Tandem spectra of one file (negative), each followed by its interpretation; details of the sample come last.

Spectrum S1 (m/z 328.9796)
202.0788|4; 249.0228|19 C12H9O4S- (SO3 lost); 328.9799|100 C12H9O7S2- (precursor)
ID: C12H9O7S2-; most likely C12H10O7S2 as [M-H]-. No structure assigned.
Possible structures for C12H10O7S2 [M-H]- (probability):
  24% 4-(4-sulfophenoxy)benzenesulfonic acid, O=S(=O)(O)c1ccc(Oc2ccc(S(=O)(=O)O)cc2)cc1
  4% 4-hydroxy-3-(4-sulfophenyl)benzenesulfonic acid, O=S(=O)(O)c1ccc(-c2cc(S(=O)(=O)O)ccc2O)cc1
  4% 2-hydroxy-5-phenylbenzene-1,3-disulfonic acid, O=S(=O)(O)c1cc(-c2ccccc2)cc(S(=O)(=O)O)c1O
  68% not listed

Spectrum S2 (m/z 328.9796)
171.9834|27 C6H4O4S-•; 249.0225|87 C12H9O4S- (SO3 lost); 328.9794|100 C12H9O7S2- (precursor)
ID: C12H9O7S2-; most likely C12H10O7S2 as [M-H]-. No structure assigned.
Possible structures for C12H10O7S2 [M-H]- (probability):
  46% 4-(4-sulfophenoxy)benzenesulfonic acid, O=S(=O)(O)c1ccc(Oc2ccc(S(=O)(=O)O)cc2)cc1
  54% not listed

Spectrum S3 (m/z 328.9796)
171.9836|28 C6H4O4S-•; 249.0228|90 C12H9O4S- (SO3 lost); 328.9798|100 C12H9O7S2- (precursor)
ID: C12H9O7S2-; most likely C12H10O7S2 as [M-H]-. No structure assigned.
Possible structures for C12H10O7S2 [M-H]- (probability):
  46% 4-(4-sulfophenoxy)benzenesulfonic acid, O=S(=O)(O)c1ccc(Oc2ccc(S(=O)(=O)O)cc2)cc1
  54% not listed

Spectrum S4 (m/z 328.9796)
202.0788|4; 249.0227|20 C12H9O4S- (SO3 lost); 328.9798|100 C12H9O7S2- (precursor)
ID: C12H9O7S2-; most likely C12H10O7S2 as [M-H]-. No structure assigned.
Possible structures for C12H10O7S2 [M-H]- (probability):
  24% 4-(4-sulfophenoxy)benzenesulfonic acid, O=S(=O)(O)c1ccc(Oc2ccc(S(=O)(=O)O)cc2)cc1
  4% 4-hydroxy-3-(4-sulfophenyl)benzenesulfonic acid, O=S(=O)(O)c1ccc(-c2cc(S(=O)(=O)O)ccc2O)cc1
  4% 2-hydroxy-5-phenylbenzene-1,3-disulfonic acid, O=S(=O)(O)c1cc(-c2ccccc2)cc(S(=O)(=O)O)c1O
  68% not listed

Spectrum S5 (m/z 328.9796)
202.0788|6; 249.0226|22 C12H9O4S- (SO3 lost); 328.9796|100 C12H9O7S2- (precursor)
ID: C12H9O7S2-; most likely C12H10O7S2 as [M-H]-. No structure assigned.
Possible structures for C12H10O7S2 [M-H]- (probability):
  24% 4-(4-sulfophenoxy)benzenesulfonic acid, O=S(=O)(O)c1ccc(Oc2ccc(S(=O)(=O)O)cc2)cc1
  4% 4-hydroxy-3-(4-sulfophenyl)benzenesulfonic acid, O=S(=O)(O)c1ccc(-c2cc(S(=O)(=O)O)ccc2O)cc1
  4% 2-hydroxy-5-phenylbenzene-1,3-disulfonic acid, O=S(=O)(O)c1cc(-c2ccccc2)cc(S(=O)(=O)O)c1O
  68% not listed

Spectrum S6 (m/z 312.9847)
202.0788|7; 249.0227|15 C12H9O4S- (O2S lost); 251.0020|6 C11H7O5S- (CH2OS lost); 312.9847|100 C12H9O6S2- (precursor)
ID: C12H9O6S2-; most likely C12H10O6S2 as [M-H]-. No structure assigned.
Possible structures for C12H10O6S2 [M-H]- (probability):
  12% 4-(4-sulfophenyl)benzenesulfonic acid, O=S(=O)(O)c1ccc(-c2ccc(S(=O)(=O)O)cc2)cc1
  88% not listed

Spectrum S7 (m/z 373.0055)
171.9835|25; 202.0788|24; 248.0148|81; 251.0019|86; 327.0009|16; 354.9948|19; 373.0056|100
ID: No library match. Tentative formulas, best first: C17H10ClN2O4S-, score 0.76. If C17H10ClN2O4S-: assigned ions: 354.9948 C17H8ClN2O3S-, 327.0009 C16H8ClN2O2S-. Neutral losses: H2O to 354.9948, CH2O2 to 327.0009.

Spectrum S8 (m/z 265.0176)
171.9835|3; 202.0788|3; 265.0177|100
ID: C12H9O5S-; most likely C12H10O5S as [M-H]-. No structure assigned.
